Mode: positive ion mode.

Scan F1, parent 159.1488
<p m="79.0243" h="0.041"/>, <p m="84.0824" h="0.057"/> C5H10N+ (C3H9NO lost), <p m="89.1129" h="0.069"/>, <p m="97.9662" h="0.041"/>, <p m="100.0791" h="0.059"/>, <p m="101.0826" h="0.038"/>, <p m="102.0562" h="0.065"/>, <p m="113.0726" h="0.083"/>, <p m="114.0513" h="0.048"/>, <p m="130.0555" h="0.041"/>,
<p m="134.9870" h="0.038"/>, <p m="142.1228" h="0.766"/> C8H16NO+ (NH3 lost), <p m="146.9617" h="0.047"/>, <p m="159.1515" h="1.000"/> precursor
Assignment: C8H19N2O+; most likely C8H18N2O as [M+H]+. No structure assigned. Retention 0.5 min.
Structure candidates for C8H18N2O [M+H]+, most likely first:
- putrescine-C4:0, CCCC(=O)NCCCCN, p=31%
- N-isobutyrylputrescine, CC(C)C(=O)NCCCCN, p=5%
- N-(2-aminoethyl)hexanamide, CCCCCC(=O)NCCN, p=4%
- not listed, p=60%

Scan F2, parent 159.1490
<p m="84.0808" h="0.038"/> C5H10N+ (C3H9NO lost), <p m="86.0983" h="0.044"/> C5H12N+ (C3H7NO lost), <p m="88.0757" h="0.028"/> C4H10NO+ (C4H9N lost), <p m="100.0787" h="0.087"/>, <p m="101.0770" h="0.036"/>, <p m="113.0711" h="0.036"/>, <p m="114.0951" h="0.031"/>, <p m="114.9725" h="0.124"/>, <p m="142.0875" h="0.042"/>, <p m="142.1237" h="0.522"/> C8H16NO+ (NH3 lost),
<p m="145.9420" h="0.061"/>, <p m="146.0322" h="0.048"/>, <p m="151.0146" h="0.032"/>, <p m="159.1496" h="1.000"/> precursor
Assignment: C8H19N2O+; most likely C8H18N2O as [M+H]+. No structure assigned. Retention 0.5 min.

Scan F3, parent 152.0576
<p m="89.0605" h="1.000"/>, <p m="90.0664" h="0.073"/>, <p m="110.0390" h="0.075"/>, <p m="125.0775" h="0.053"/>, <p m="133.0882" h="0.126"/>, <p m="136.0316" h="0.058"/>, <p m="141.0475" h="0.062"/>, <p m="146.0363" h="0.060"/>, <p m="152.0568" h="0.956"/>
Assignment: Tentative composition C5H6N5O+. This scan alone may not settle the call. Retention 0.6 min.

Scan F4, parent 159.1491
<p m="100.0757" h="0.224"/> C5H10NO+ (C3H9N lost), <p m="113.0321" h="0.031"/>, <p m="113.0690" h="0.029"/>, <p m="114.0894" h="0.024"/>, <p m="117.9344" h="0.034"/>, <p m="120.0273" h="0.029"/>, <p m="136.0951" h="0.040"/>, <p m="141.9589" h="0.067"/>, <p m="142.0871" h="0.047"/>, <p m="142.1244" h="0.943"/> C8H16NO+ (NH3 lost),
<p m="143.1219" h="0.029"/>, <p m="144.1213" h="0.026"/>, <p m="153.9572" h="0.034"/>, <p m="159.1500" h="1.000"/> precursor
Assignment: C8H19N2O+; most likely C8H18N2O as [M+H]+. No structure assigned. This scan alone may not settle the call. Retention 0.6 min.
Structure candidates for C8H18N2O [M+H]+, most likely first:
- putrescine-C4:0, CCCC(=O)NCCCCN, p=8%
- N-isobutyrylputrescine, CC(C)C(=O)NCCCCN, p=3%
- not listed, p=89%

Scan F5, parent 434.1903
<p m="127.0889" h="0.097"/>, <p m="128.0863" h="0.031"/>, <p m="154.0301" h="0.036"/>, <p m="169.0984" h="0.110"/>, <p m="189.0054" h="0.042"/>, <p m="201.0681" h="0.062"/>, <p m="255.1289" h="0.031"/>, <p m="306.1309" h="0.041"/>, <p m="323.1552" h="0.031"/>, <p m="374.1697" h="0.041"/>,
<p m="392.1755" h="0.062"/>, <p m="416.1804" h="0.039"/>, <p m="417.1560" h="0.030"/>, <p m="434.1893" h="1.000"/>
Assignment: Formula candidates: C21H28N3O7+ 0.10. Precursor loses H2O to 416.1804, C2H4O2 to 374.1697. Low-mass fragments fit 127.0889 C6H11N2O+. Retention 0.6 min.

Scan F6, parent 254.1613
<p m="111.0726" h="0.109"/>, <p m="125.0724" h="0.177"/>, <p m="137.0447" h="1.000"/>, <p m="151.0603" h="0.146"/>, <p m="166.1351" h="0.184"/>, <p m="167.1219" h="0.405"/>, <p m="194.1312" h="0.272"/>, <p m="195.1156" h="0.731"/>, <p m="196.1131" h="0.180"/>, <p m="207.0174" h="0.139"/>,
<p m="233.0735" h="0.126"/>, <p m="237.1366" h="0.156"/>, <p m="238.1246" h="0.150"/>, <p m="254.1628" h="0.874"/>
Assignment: The ion is C11H20N5O2+. This scan alone may not settle the call. Retention 0.6 min.

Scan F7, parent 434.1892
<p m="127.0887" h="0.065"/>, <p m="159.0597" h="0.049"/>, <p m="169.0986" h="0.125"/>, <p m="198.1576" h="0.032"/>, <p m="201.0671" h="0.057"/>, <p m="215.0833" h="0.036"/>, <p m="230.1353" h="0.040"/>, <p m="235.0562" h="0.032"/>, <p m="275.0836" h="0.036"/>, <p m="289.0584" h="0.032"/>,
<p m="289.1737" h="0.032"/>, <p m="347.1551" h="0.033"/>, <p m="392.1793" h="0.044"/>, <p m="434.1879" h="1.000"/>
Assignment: Precursor loses C2H2O to 392.1793. Low-mass fragments fit 127.0887 C6H11N2O+. Retention 0.6 min.

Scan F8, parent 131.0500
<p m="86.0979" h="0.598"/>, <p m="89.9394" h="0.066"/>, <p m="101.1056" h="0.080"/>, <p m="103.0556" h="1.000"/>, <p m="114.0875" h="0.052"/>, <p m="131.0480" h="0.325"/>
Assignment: Precursor loses CO to 103.0556. Low-mass fragments fit 103.0556 C8H7+. Retention 0.7 min.

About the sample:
Species: Homo sapiens
MS platform: maXis impact HD
Study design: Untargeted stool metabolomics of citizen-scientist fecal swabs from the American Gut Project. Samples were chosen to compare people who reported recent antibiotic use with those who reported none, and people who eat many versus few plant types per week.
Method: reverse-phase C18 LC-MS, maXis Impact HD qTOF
Material: stool (fecal swab)
Extract: 90% ethanol-water
Study: American Gut Phase 1 - Metabolomics
